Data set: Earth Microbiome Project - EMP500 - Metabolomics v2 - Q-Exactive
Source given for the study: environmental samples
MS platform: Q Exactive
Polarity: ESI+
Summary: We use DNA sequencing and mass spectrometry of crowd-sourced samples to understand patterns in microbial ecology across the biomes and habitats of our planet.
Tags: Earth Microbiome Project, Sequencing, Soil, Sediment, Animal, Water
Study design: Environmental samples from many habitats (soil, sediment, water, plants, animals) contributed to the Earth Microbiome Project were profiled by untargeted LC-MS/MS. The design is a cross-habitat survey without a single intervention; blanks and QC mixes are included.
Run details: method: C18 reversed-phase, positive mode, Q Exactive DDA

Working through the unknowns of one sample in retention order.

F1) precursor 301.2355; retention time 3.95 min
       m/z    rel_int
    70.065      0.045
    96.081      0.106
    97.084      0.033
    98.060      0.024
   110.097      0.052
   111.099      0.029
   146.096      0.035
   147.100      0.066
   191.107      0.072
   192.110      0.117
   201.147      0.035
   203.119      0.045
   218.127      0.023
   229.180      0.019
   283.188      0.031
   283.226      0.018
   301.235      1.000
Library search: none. Formula: undetermined. Precursor loses H2O to 283.226. Small ions: 110.097 C7H12N+, 98.060 C5H8NO+, 96.081 C6H10N+, 70.065 C4H8N+. Often a marker: 70.065 (proline immonium); isomers are possible.

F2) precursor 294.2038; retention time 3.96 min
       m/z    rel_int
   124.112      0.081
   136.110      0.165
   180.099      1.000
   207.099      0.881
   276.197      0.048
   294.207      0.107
C15H29NNaO3+; most likely C15H29NO3 as [M+Na]+. No structure assigned.
Fragment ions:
  124.112 = C8H14N+ loss of C7H15NaO3
  136.110 = C7H15NNa+ loss of C8H14O3
  180.099 = C8H15NNaO2+ loss of C7H14O
  207.099 = C10H16NaO3+ loss of C5H13N
  294.207 = precursor

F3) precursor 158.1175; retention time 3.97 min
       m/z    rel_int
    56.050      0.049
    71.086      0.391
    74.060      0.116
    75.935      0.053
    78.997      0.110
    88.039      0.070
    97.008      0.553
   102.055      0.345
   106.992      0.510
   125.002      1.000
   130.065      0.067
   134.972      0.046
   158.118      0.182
Tentative composition C8H16NO2+. Some main peaks are unassigned, so the spectrum may be mixed.
